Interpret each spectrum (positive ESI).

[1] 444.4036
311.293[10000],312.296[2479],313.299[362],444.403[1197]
Ion formula probably C26H54NO4+. (p = 0.68). tR 565 s.
Chance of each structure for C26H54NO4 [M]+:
CCCCCCCCCCCCCCCCCC(=O)OCC[N+](C)(C)CCOCCO (in silico): 11%
other: 89%
Fragment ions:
444.403 C26H54NO4+ (precursor)
311.293 C20H39O2+

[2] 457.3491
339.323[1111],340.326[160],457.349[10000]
Ion formula probably C24H50NaO6+. This ion alone may not settle the call. (p = 0.73). tR 583 s.
Fragment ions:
457.349 C24H50NaO6+ (precursor)
339.323 C22H43O2+

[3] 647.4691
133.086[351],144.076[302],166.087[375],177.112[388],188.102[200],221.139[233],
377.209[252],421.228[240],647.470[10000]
C33H68NaO10+; most likely C33H68O10 as [M+Na]+. No structure assigned. (p = 0.76). tR 599 s.
Chance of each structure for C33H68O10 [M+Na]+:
CCCCCCCCCCCCCCCOCCOCCOCCOCCOCCOCCOCCOCCOCCO: 39%
CCCCCCCCCCCCCOCCOCCOCCOCCOCCOCCOCCOCCOCCOCC: 12%
CCCCCCCCCCCCOCC(C)OCC(C)OCC(C)OCCOCCOCCOCCOCCOCCO: 5%
other: 44%
Fragment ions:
647.470 C33H68NaO10+ (precursor)
221.139 C10H21O5+

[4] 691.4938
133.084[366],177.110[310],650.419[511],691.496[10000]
Ion formula probably C35H72NaO11+. This ion alone may not settle the call. tR 600 s.

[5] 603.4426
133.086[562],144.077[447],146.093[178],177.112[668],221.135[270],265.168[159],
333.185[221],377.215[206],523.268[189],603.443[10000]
C31H64NaO9+; most likely C31H64O9 as [M+Na]+. No structure assigned. A better scan would help confirm this. (p = 0.77). tR 604 s.
Chance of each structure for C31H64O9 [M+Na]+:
CCCCCCCCCCCCCOCCOCCOCCOCCOCCOCCOCCOCCOCC: 12%
CCCCCCCCCCCCCCCOCCOCCOCCOCCOCCOCCOCCOCCO: 4%
CCCCCCCCCCCCOCC(C)OCC(C)OCC(C)OCCOCCOCCOCCOCCO: 3%
other: 81%
Fragment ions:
603.443 C31H64NaO9+ (precursor)
377.215 C16H34NaO8+
333.185 C14H30NaO7+
221.135 C17H17+

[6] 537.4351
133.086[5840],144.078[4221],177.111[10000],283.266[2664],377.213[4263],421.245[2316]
Ion formula probably C29H61O8+. A better scan would help confirm this. (p = 0.73). tR 609 s.
Chance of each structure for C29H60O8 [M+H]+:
CCCCCCCCCCCCCCCOCCOCCOCCOCCOCCOCCOCCO: 28%
other: 72%
Fragment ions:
283.266 C18H35O2+

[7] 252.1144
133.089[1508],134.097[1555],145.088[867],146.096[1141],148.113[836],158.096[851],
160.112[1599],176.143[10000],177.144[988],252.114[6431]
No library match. Formula candidates: C14H19ClNO+, score 0.39. tR 854 s.

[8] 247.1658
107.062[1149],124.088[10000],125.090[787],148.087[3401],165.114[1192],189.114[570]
Ion formula probably C12H19N6+. (p = 0.74). tR 854 s.
Fragment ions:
189.114 C10H13N4+
165.114 C8H13N4+
148.087 C8H10N3+
124.088 C6H10N3+
107.062 C6H7N2+

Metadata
Species named by the depositors: Homo sapiens
Acquired on: maXis
Preparation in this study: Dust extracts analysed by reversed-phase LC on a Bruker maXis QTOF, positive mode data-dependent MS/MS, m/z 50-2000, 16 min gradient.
Sample metadata: material: child mattress dust; health: no asthma
Title: Mattress Dust
